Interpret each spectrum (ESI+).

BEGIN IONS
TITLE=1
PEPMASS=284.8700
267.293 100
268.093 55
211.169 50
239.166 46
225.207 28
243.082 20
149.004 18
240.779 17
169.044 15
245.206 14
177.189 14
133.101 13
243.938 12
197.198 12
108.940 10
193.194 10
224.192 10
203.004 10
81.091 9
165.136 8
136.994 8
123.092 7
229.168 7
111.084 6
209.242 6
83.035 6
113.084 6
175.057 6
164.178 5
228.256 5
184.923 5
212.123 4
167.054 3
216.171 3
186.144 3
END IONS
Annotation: Likely inorganic or metal-containing ion. This scan alone may not settle the call. Confidence 0.78. RT 1.9 min.

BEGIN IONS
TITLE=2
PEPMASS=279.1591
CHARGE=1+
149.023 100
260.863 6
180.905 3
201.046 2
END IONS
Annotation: C16H23O4+; most likely C16H22O4 as [M+H]+. No structure assigned. Likely class: Benzene and substituted derivatives. Confidence 0.87. RT 1.9 min.
Annotated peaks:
- 149.023 C8H5O3+
Candidates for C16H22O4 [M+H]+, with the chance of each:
- 0.30 Dibutyl phthalate, CCCCOC(=O)c1ccccc1C(=O)OCCCC
- 0.11 MEHP, CCCCC(CC)COC(=O)c1ccccc1C(=O)O
- 0.10 Diisobutyl phthalate, CC(C)COC(=O)c1ccccc1C(=O)OCC(C)C
- 0.06 Octyl hydrogen phthalate, CCCCCCCCOC(=O)c1ccccc1C(=O)O
- 0.43 not listed

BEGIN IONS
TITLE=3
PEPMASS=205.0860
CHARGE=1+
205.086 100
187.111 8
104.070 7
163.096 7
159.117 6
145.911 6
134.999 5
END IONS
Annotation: The ion is C12H13O3+. This scan alone may not settle the call. RT 2.0 min.

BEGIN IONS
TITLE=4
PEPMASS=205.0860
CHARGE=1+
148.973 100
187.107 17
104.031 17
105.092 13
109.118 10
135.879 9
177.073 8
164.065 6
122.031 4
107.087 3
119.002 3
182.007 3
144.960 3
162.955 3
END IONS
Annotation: Tentative composition C12H13O3+. This scan alone may not settle the call. Some main peaks are unassigned, so the spectrum may be mixed. RT 2.0 min.

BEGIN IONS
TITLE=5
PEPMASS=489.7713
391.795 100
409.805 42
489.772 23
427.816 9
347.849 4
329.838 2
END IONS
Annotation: Likely inorganic or metal-containing ion. Confidence 0.80. RT 2.0 min.

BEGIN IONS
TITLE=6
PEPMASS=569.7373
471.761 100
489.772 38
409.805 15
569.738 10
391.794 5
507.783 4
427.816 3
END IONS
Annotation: Likely inorganic or metal-containing ion. Confidence 0.80. RT 2.1 min.

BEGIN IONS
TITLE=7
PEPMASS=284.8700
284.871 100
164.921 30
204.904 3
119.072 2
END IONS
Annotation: Likely inorganic or metal-containing ion. This scan alone may not settle the call. Confidence 0.78. RT 2.1 min.

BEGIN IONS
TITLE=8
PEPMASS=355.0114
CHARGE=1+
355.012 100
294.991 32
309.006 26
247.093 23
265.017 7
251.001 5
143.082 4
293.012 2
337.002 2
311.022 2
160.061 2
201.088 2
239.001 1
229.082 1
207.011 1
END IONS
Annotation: Mass differences fit CH2O2 to 309.006, C2H4O2 to 294.991. By mass alone: 143.082 C6H11N2O2+. RT 2.1 min.

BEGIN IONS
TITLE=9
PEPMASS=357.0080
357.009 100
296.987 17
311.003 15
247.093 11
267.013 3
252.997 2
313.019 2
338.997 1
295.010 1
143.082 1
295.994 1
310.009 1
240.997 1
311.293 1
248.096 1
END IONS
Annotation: Mass differences fit CH2O2 to 311.003, C2H4O2 to 296.987. By mass alone: 143.082 C6H11N2O2+. RT 2.2 min.

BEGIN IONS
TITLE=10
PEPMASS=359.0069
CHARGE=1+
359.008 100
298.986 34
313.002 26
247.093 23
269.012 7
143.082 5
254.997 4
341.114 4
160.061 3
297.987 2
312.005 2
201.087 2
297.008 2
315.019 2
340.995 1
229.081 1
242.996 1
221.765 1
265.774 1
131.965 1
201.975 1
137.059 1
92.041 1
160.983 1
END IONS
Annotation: Mass differences fit CH2O2 to 313.002, C2H4O2 to 298.986. By mass alone: 143.082 C6H11N2O2+. RT 2.2 min.

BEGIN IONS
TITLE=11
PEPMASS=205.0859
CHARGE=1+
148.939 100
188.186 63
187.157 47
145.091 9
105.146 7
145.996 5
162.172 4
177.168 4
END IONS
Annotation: Tentative composition C12H13O3+. This scan alone may not settle the call. Some main peaks are unassigned, so the spectrum may be mixed. RT 2.3 min.

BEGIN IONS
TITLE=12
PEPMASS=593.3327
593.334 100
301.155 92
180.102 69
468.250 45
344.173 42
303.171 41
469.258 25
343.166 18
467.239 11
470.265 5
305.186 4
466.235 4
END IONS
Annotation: [M+H]+ of C33H44N4O6; best candidate, uncertain: Urobilinogen, CCC1=C(C)C(Cc2[nH]c(Cc3[nH]c(CC4NC(=O)C(C)=C4CC)c(C)c3CCC(=O)O)c(CCC(=O)O)c2C)NC1=O. Likely class: Tetrapyrroles and derivatives. Confidence 0.56. RT 2.4 min.
Annotated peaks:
- 593.334 C33H45N4O6+ (precursor)
- 470.265 C26H36N3O5+
- 469.258 C28H37O6+
- 468.250 C26H34N3O5+
- 344.173 C19H24N2O4+•
- 343.166 C19H23N2O4+
- 305.186 C17H25N2O3+
- 303.171 C17H23N2O3+
- 301.155 C17H21N2O3+
- 180.102 C10H14NO2+
Candidates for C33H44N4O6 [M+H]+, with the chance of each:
- 0.56 Urobilinogen, CCC1=C(C)C(Cc2[nH]c(Cc3[nH]c(CC4NC(=O)C(C)=C4CC)c(C)c3CCC(=O)O)c(CCC(=O)O)c2C)NC1=O
- 0.05 CCC=C(C)C(Cc1[nH]c(C=C2N=C(CC3NC(=O)C(C)=C3CC)C(C)=C2CCC(=O)O)c(CCC(=O)O)c1C)NC=O
- 0.39 not listed

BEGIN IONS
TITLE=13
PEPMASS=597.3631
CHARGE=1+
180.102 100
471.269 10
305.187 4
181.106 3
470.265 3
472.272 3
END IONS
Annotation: [M+H]+ of C33H48N4O6, probably Stercobilinogen, CCC1C(=O)NC(Cc2[nH]c(Cc3[nH]c(CC4NC(=O)C(C)C4CC)c(C)c3CCC(=O)O)c(CCC(=O)O)c2C)C1C. Likely class: Tetrapyrroles and derivatives. Confidence 0.71. RT 2.4 min.
Annotated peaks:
- 305.187 C17H25N2O3+
- 180.102 C10H14NO2+
Candidates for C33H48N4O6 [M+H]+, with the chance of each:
- 0.71 Stercobilinogen, CCC1C(=O)NC(Cc2[nH]c(Cc3[nH]c(CC4NC(=O)C(C)C4CC)c(C)c3CCC(=O)O)c(CCC(=O)O)c2C)C1C
- 0.29 not listed

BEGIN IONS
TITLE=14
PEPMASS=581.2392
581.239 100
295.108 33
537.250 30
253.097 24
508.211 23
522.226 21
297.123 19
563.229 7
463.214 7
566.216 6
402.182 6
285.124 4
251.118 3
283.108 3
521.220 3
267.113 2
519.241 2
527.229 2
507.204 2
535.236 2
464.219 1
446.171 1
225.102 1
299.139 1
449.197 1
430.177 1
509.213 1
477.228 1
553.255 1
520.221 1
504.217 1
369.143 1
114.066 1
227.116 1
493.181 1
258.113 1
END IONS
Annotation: C33H33N4O6+; most likely C33H32N4O6 as [M+H]+. No structure assigned. Likely class: Tetrapyrroles and derivatives. Confidence 0.75. RT 2.4 min.
Annotated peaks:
- 581.239 C33H33N4O6+ (precursor)
- 566.216 C32H30N4O6+•
- 563.229 C33H31N4O5+
- 537.250 C32H33N4O4+
- 535.236 C32H31N4O4+
- 527.229 C30H31N4O5+
- 519.241 C32H31N4O3+
- 463.214 C29H27N4O2+
- 446.171 C25H24N3O5+
- 402.182 C24H24N3O3+
- 299.139 C17H19N2O3+
- 297.123 C17H17N2O3+
- 295.108 C17H15N2O3+
- 285.124 C16H17N2O3+
- 283.108 C16H15N2O3+
- 267.113 C16H15N2O2+
- 253.097 C15H13N2O2+
- 251.118 C16H15N2O+
- 225.102 C14H13N2O+

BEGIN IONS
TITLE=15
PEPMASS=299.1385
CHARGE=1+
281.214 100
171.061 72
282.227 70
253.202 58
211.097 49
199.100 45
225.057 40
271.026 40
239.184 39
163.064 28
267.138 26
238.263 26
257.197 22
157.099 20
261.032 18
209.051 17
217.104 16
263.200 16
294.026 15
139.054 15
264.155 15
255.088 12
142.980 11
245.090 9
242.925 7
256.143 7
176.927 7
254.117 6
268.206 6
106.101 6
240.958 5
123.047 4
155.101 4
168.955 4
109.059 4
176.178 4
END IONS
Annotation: Tentative composition C17H19N2O3+. This scan alone may not settle the call. Some main peaks are unassigned, so the spectrum may be mixed. RT 2.5 min.

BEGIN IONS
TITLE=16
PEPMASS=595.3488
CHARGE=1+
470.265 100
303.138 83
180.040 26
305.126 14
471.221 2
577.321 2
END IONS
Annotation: Tentative composition C33H47N4O6+. Confidence 0.50. RT 2.5 min.
Annotated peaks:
- 470.265 C26H36N3O5+
- 305.126 C14H17N4O4+
- 303.138 C21H19O2+
- 180.040 C7H6N3O3+

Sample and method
Source: Homo sapiens
Mass spectrometer: LTQ Velos ETD
Sample metadata: material: blood plasma; method: LC-MS/MS lipidomics positive mode; clinical group: undiagnosed disease network participant (proband or relative)
Title: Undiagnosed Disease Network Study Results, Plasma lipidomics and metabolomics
